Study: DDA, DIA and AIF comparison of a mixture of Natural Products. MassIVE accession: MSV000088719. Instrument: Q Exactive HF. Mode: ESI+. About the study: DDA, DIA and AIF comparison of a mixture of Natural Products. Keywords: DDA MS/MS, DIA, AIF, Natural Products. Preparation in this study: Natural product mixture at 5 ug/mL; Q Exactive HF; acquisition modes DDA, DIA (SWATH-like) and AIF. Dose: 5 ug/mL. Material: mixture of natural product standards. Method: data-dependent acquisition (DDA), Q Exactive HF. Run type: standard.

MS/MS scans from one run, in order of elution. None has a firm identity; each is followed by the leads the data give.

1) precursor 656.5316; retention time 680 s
{picco 89.0602: 999; picco 133.0861: 364; picco 57.0706: 322 <C4H9+>; picco 71.0862: 267 <C5H11+>; picco 85.1016: 219 <C6H13+>; picco 216.8580: 164; picco 73.0655: 104 <C4H9O+>; picco 74.0971: 101; picco 177.1119: 89; picco 87.0447: 60 <C4H7O2+>; picco 97.1017: 46 <C7H13+>; picco 69.0704: 46 <C5H9+>; picco 83.0861: 40; picco 99.1173: 34; picco 117.0916: 32; picco 303.3206: 31; picco 107.0699: 25; picco 130.0862: 23; picco 421.0870: 23; picco 114.1062: 22; picco 556.9639: 22; picco 370.2050: 21}
Assignment: [M+NH4]+ of C34H70O10; probably CCCCCCCCCCCCCCCCOCCOCCOCCOCCOCCOCCOCCOCCOCCO or a near isomer.
Structure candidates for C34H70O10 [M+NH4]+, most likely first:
- CCCCCCCCCCCCCCCCOCCOCCOCCOCCOCCOCCOCCOCCOCCO, p=0.71
- other, p=0.29

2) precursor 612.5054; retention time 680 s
{picco 89.0603: 999; picco 133.0862: 354; picco 57.0706: 313 <C4H9+>; picco 71.0862: 303 <C5H11+>; picco 85.1018: 242 <C6H13+>; picco 177.1118: 87; picco 73.0653: 86 <C4H9O+>; picco 74.0971: 77; picco 97.1018: 63 <C7H13+>; picco 87.0446: 52 <C4H7O2+>; picco 69.0706: 41 <C5H9+>; picco 111.1174: 36; picco 107.0707: 34; picco 99.1170: 31; picco 117.0914: 27; picco 83.0868: 25; picco 130.0860: 21; picco 113.1326: 20}
Assignment: [M+NH4]+ of C32H66O9; a weak lead is CCCCCCCCCCCCOCCOCCOCCOCCOCCOCCOCCOCCOCCCC or something close to it. Class: Organooxygen compounds.
Structure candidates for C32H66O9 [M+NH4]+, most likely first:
- CCCCCCCCCCCCOCCOCCOCCOCCOCCOCCOCCOCCOCCCC, p=0.65
- CCCCCCCCCCCCCCCCOCCOCCOCCOCCOCCOCCOCCOCCO, p=0.04
- other, p=0.31

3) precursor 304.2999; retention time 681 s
{picco 304.3000: 999 <C21H38N+ (precursor)>; picco 80.0501: 345 <C5H6N+>; picco 91.0547: 140 <C7H7+>; picco 217.0298: 99; picco 129.9881: 88; picco 212.2375: 52 <C14H30N+>; picco 57.0705: 51 <C4H9+>; picco 58.0659: 39 <C3H8N+>; picco 71.0860: 33 <C5H11+>; picco 62.9824: 30; picco 134.8941: 19; picco 217.8465: 18; picco 139.9376: 16; picco 92.9215: 16; picco 51.9802: 16; picco 69.9360: 15}
Assignment: [M]+ of C21H38N; probably Cetylpyridinium, CCCCCCCCCCCCCCCC[n+]1ccccc1 or a near isomer. Class: Pyridines and derivatives.
Structure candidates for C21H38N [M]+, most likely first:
- Cetylpyridinium, CCCCCCCCCCCCCCCC[n+]1ccccc1, p=0.89
- other, p=0.11

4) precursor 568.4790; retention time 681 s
{picco 89.0603: 999; picco 133.0861: 371; picco 71.0862: 309 <C5H11+>; picco 57.0706: 281 <C4H9+>; picco 85.1018: 201 <C6H13+>; picco 177.1119: 94; picco 74.0971: 70; picco 97.1016: 59 <C7H13+>; picco 73.0655: 58 <C4H9O+>; picco 83.0859: 43 <C6H11+>; picco 87.0443: 38; picco 117.0911: 36; picco 99.1171: 34; picco 69.0704: 31; picco 219.2324: 24; picco 130.0862: 23}
Assignment: [M+NH4]+ of C30H62O8; a weak lead is CCCCCCCCCCCCCCCCOCCOCCOCCOCCOCCOCCOCCO or something close to it. Class: Organooxygen compounds.
Structure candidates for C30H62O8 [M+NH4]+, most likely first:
- CCCCCCCCCCCCCCCCOCCOCCOCCOCCOCCOCCOCCO, p=0.66
- other, p=0.34

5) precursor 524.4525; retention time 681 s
{picco 89.0602: 999; picco 133.0861: 357; picco 57.0706: 305 <C4H9+>; picco 71.0861: 288 <C5H11+>; picco 85.1018: 223 <C6H13+>; picco 74.0970: 143; picco 177.1124: 75; picco 73.0655: 61 <C4H9O+>; picco 97.1018: 47 <C7H13+>; picco 83.0861: 42 <C6H11+>; picco 217.8651: 41; picco 69.0704: 32; picco 99.1173: 28; picco 303.3244: 26; picco 283.1759: 26; picco 87.0446: 25}
Assignment: [M+NH4]+ of C28H58O7; a weak lead is CCCCCCCCCCCCCCCCOCCOCCOCCOCCOCCOCCO or something close to it.
Structure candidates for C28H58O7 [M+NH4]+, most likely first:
- CCCCCCCCCCCCCCCCOCCOCCOCCOCCOCCOCCO, p=0.67
- other, p=0.33

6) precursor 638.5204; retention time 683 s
{picco 89.0602: 999; picco 133.0861: 432; picco 69.0705: 255 <C5H9+>; picco 97.1015: 212 <C7H13+>; picco 83.0860: 208 <C6H11+>; picco 95.0860: 100 <C7H11+>; picco 111.1172: 97 <C8H15+>; picco 81.0704: 96 <C6H9+>; picco 57.0706: 88 <C4H9+>; picco 55.0550: 80 <C4H7+>; picco 177.1118: 76; picco 67.0549: 61 <C5H7+>; picco 71.0861: 59 <C5H11+>; picco 109.1012: 59 <C8H13+>; picco 85.1015: 59 <C6H13+>; picco 130.0859: 43; picco 73.0654: 41 <C4H9O+>; picco 218.1948: 34; picco 74.0970: 32; picco 87.0451: 32; picco 129.0348: 31; picco 202.0826: 31; picco 544.9438: 31; picco 81.9213: 30}
Assignment: [M+NH4]+ of C34H68O9; a weak lead is CCCCCCCCC=CCCCCCCCCOCCOCCOCCOCCOCCOCCOCCOCCO or something close to it. Class: Organooxygen compounds.
Structure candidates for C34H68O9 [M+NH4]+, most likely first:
- CCCCCCCCC=CCCCCCCCCOCCOCCOCCOCCOCCOCCOCCOCCO, p=0.52
- CCCCCCCCC=CCCCCCCCCC(O)COCCOCCOCCOCCOCCOCCOCCO, p=0.06
- other, p=0.42

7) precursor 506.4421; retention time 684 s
{picco 89.0602: 999; picco 133.0861: 404; picco 69.0706: 249 <C5H9+>; picco 83.0861: 212 <C6H11+>; picco 97.1016: 211 <C7H13+>; picco 57.0705: 128 <C4H9+>; picco 111.1174: 114 <C8H15+>; picco 55.0549: 109 <C4H7+>; picco 95.0858: 99 <C7H11+>; picco 216.7790: 94; picco 81.0705: 84 <C6H9+>; picco 71.0862: 79 <C5H11+>; picco 74.0971: 59; picco 239.1499: 53 <C10H23O6+>; picco 67.0551: 52 <C5H7+>; picco 303.3233: 45; picco 109.1016: 45 <C8H13+>; picco 177.1128: 45; picco 85.1019: 41 <C6H13+>; picco 125.1329: 33; picco 87.0446: 32; picco 151.0966: 28; picco 107.0702: 24; picco 130.0868: 23}
Assignment: [M+NH4]+ of C28H56O6; a weak lead is CCCCCCCCC=CCCCCCCCCOCCOCCOCCOCCOCCO or something close to it.
Structure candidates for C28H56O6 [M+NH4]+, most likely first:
- CCCCCCCCC=CCCCCCCCCOCCOCCOCCOCCOCCO, p=0.60
- other, p=0.40

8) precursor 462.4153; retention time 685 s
{picco 89.0602: 999; picco 133.0862: 391; picco 69.0705: 229 <C5H9+>; picco 97.1017: 222 <C7H13+>; picco 83.0861: 193 <C6H11+>; picco 195.1226: 170 <C8H19O5+>; picco 57.0705: 120 <C4H9+>; picco 111.1171: 116 <C8H15+>; picco 90.9771: 111; picco 71.0862: 100 <C5H11+>; picco 55.0549: 97 <C4H7+>; picco 95.0861: 86 <C7H11+>; picco 107.0708: 70 <C4H11O3+>; picco 81.0703: 68 <C6H9+>; picco 85.1019: 60 <C6H13+>; picco 67.0549: 59 <C5H7+>; picco 151.0961: 51 <C6H15O4+>; picco 109.1020: 42 <C8H13+>; picco 177.1116: 38; picco 73.0656: 36; picco 125.0961: 30; picco 155.8793: 29; picco 130.0868: 28}
Assignment: [M+NH4]+ of C26H52O5; a weak lead is 2-[2-[2-(2-octadec-9-enoxyethoxy)ethoxy]ethoxy]ethanol, CCCCCCCCC=CCCCCCCCCOCCOCCOCCOCCO or something close to it.
Structure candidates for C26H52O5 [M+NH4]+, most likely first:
- 2-[2-[2-(2-octadec-9-enoxyethoxy)ethoxy]ethoxy]ethanol, CCCCCCCCC=CCCCCCCCCOCCOCCOCCOCCO, p=0.63
- other, p=0.37

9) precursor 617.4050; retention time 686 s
{picco 125.0963: 999 <C8H13O+>; picco 149.0963: 793 <C10H13O+>; picco 107.0859: 608 <C8H11+>; picco 123.0807: 255 <C8H11O+>; picco 133.1013: 247 <C10H13+>; picco 161.0962: 236 <C11H13O+>; picco 85.0289: 214 <C4H5O2+>; picco 121.1015: 210 <C9H13+>; picco 111.0808: 199 <C7H11O+>; picco 109.1015: 167 <C8H13+>; picco 139.1117: 161 <C9H15O+>; picco 57.0342: 160 <C3H5O+>; picco 95.0860: 159 <C7H11+>; picco 83.0861: 148 <C6H11+>; picco 167.1066: 146 <C10H15O2+>; picco 121.0653: 139 <C8H9O+>; picco 151.1118: 135 <C10H15O+>; picco 163.1117: 131 <C11H15O+>; picco 139.0754: 130 <C8H11O2+>; picco 177.1277: 130 <C12H17O+>; picco 117.0550: 125 <C5H9O3+>; picco 93.0703: 123 <C7H9+>; picco 261.1853: 123 <C17H25O2+>; picco 81.0705: 122 <C6H9+>; picco 189.1272: 118 <C13H17O+>; picco 83.0497: 102 <C5H7O+>; picco 137.0963: 102 <C9H13O+>; picco 105.0706: 100 <C8H9+>}
Assignment: Tentative composition C36H57O8+.

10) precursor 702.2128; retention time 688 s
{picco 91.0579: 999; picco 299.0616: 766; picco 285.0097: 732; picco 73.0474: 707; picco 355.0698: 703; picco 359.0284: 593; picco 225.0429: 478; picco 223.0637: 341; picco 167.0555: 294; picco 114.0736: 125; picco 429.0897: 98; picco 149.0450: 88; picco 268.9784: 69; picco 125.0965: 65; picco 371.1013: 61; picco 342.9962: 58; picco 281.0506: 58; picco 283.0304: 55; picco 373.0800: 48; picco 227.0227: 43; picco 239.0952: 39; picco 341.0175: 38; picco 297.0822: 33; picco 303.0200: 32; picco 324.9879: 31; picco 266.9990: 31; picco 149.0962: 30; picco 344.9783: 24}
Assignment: Reads as siloxane background ion.

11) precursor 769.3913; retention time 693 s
{picco 151.0755: 999 <C9H11O2+>; picco 123.0806: 554 <C8H11O+>; picco 74.0971: 540 <C4H12N+>; picco 95.0860: 540 <C7H11+>; picco 272.0550: 408 <C14H10NO5+>; picco 107.0859: 366 <C8H11+>; picco 163.1119: 287 <C11H15O+>; picco 109.0651: 263 <C7H9O+>; picco 179.1069: 250 <C11H15O2+>; picco 111.0809: 220 <C7H11O+>; picco 135.0806: 199 <C9H11O+>; picco 161.0962: 164 <C11H13O+>; picco 145.1015: 146 <C11H13+>; picco 137.0963: 144 <C9H13O+>; picco 93.0705: 142 <C7H9+>; picco 153.0912: 140 <C9H13O2+>; picco 95.0497: 133 <C6H7O+>; picco 191.1068: 131 <C12H15O2+>; picco 109.1016: 115 <C8H13+>; picco 121.0652: 114 <C8H9O+>; picco 394.1296: 110 <C22H20NO6+>; picco 119.0860: 109 <C9H11+>; picco 121.1017: 106 <C9H13+>; picco 105.0703: 95 <C8H9+>; picco 175.1118: 88 <C12H15O+>; picco 429.2980: 87 <C22H41N2O6+>; picco 67.0549: 86 <C5H7+>; picco 81.0703: 83 <C6H9+>}
Assignment: [M+H]+ of C41H56N2O12; a weak lead is CCCNCc1c2c(O)c3c(O)c(C)c4c(c3c1O)C(=O)C(C)(OC=CC(OC)C(C)C(OC(C)=O)C(C)C(O)C(C)C(O)C(C)C=CC=C(C)C(=O)N2)O4 or something close to it.
Structure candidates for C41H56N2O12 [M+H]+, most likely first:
- CCN(CC)C(=O)COc1cc2c(O)c3c(O)c(C)c4c(c13)C(=O)C(C)(OC=CC(OC)C(C)C(O)C(C)C(O)C(C)C(O)C(C)C=CC=C(C)C(=O)N2)O4, p=0.29
- CCCNCc1c2c(O)c3c(O)c(C)c4c(c3c1O)C(=O)C(C)(OC=CC(OC)C(C)C(OC(C)=O)C(C)C(O)C(C)C(O)C(C)C=CC=C(C)C(=O)N2)O4, p=0.07
- other, p=0.64

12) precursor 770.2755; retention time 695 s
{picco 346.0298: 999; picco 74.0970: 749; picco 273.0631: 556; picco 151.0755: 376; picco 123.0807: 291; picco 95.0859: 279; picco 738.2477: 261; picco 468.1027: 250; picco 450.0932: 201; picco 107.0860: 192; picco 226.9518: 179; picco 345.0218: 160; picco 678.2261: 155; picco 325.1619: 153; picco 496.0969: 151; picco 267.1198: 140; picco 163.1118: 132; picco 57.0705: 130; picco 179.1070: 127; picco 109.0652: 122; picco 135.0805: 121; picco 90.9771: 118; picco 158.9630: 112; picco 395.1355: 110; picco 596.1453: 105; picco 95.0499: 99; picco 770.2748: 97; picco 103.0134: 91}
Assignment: By mass alone: 163.1118 C11H15O+, 135.0805 C9H11O+, 123.0807 C8H11O+, 109.0652 C7H9O+, 107.0860 C8H11+, 95.0859 C7H11+, 74.0970 C4H12N+. No formula scored well. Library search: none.

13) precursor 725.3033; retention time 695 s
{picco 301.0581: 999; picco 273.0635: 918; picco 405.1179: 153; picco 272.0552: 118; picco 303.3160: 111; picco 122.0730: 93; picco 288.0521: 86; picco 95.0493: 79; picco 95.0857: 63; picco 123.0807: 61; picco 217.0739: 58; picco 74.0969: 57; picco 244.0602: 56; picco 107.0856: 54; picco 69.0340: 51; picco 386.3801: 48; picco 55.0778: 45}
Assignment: By mass alone: 123.0807 C8H11O+, 107.0856 C8H11+, 95.0857 C7H11+, 95.0493 C6H7O+, 74.0969 C4H12N+, 69.0340 C4H5O+. Formula candidates: C36H45N4O12+ 0.09. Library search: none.

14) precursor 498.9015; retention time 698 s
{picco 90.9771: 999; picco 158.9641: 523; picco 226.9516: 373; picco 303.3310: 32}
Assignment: Likely salt cluster ion: C7H3O10F6Na6+.

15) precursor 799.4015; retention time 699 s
{picco 74.0971: 999 <C4H12N+>; picco 151.0755: 369 <C9H11O2+>; picco 406.1282: 336 <C23H20NO6+>; picco 107.0860: 326 <C8H11+>; picco 123.0807: 315 <C8H11O+>; picco 95.0859: 270 <C7H11+>; picco 179.1068: 254 <C11H15O2+>; picco 163.1118: 253 <C11H15O+>; picco 95.0497: 185 <C6H7O+>; picco 109.0654: 158 <C7H9O+>; picco 340.0813: 155 <C18H14NO6+>; picco 137.0961: 142 <C9H13O+>; picco 161.0958: 138 <C11H13O+>; picco 109.1015: 137 <C8H13+>; picco 145.1014: 133 <C11H13+>; picco 57.0706: 126 <C4H9+>; picco 135.0805: 122 <C9H11O+>; picco 93.0705: 112 <C7H9+>; picco 302.0648: 108; picco 175.1118: 99 <C12H15O+>; picco 173.1327: 96 <C13H17+>; picco 119.0858: 96 <C9H11+>; picco 147.1165: 94 <C11H15+>; picco 191.1074: 88 <C12H15O2+>; picco 352.0810: 84 <C19H14NO6+>; picco 121.1014: 83 <C9H13+>; picco 97.0651: 82 <C6H9O+>; picco 125.0964: 72 <C8H13O+>}
Assignment: Tentative composition C42H59N2O13+.

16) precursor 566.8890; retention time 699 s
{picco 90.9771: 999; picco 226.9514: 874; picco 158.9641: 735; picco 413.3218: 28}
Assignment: Reads as inorganic or metal-containing ion.

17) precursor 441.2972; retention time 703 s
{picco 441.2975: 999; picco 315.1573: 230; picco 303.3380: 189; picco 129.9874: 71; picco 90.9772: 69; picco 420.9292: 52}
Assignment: The ion is C26H42NaO4+. This scan alone may not settle the call.

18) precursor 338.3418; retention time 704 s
{picco 83.0861: 999 <C6H11+>; picco 69.0705: 957 <C5H9+>; picco 97.1016: 846 <C7H13+>; picco 57.0706: 763 <C4H9+>; picco 95.0860: 523 <C7H11+>; picco 71.0862: 510 <C5H11+>; picco 81.0704: 483 <C6H9+>; picco 338.3415: 371 <C22H44NO+ (precursor)>; picco 111.1171: 348 <C8H15+>; picco 135.1169: 343 <C10H15+>; picco 55.0549: 318 <C4H7+>; picco 109.1016: 311 <C8H13+>; picco 114.0916: 308 <C6H12NO+>; picco 121.1014: 293 <C9H13+>; picco 100.0761: 286 <C5H10NO+>; picco 85.1017: 272 <C6H13+>; picco 149.1326: 244 <C11H17+>; picco 97.0653: 240 <C6H9O+>; picco 303.3041: 229 <C22H39+>; picco 67.0549: 220 <C5H7+>; picco 321.3152: 213 <C22H41O+>; picco 111.0807: 210 <C7H11O+>; picco 107.0859: 202 <C8H11+>; picco 93.0704: 197 <C7H9+>; picco 125.0963: 171 <C8H13O+>; picco 123.1170: 168 <C9H15+>; picco 128.1071: 165 <C7H14NO+>; picco 86.0606: 141 <C4H8NO+>}
Assignment: Ion C22H44NO+, likely [M+H]+ of C22H43NO; structure open. Class: Fatty Acyls.

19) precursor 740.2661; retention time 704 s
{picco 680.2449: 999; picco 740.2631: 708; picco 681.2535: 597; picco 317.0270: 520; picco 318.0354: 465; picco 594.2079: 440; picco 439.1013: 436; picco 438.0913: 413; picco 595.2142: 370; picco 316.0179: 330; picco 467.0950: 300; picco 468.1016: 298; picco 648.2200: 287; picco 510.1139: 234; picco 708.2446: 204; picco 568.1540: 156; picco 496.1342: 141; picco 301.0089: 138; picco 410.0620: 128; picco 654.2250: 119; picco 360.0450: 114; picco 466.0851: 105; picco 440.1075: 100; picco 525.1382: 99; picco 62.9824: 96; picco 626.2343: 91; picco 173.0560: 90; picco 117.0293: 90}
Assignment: Mass differences fit C2H4O2 to 680.2449, C6H10O4 to 594.2079. By mass alone: 173.0560 C6H9N2O4+. No formula scored well. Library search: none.
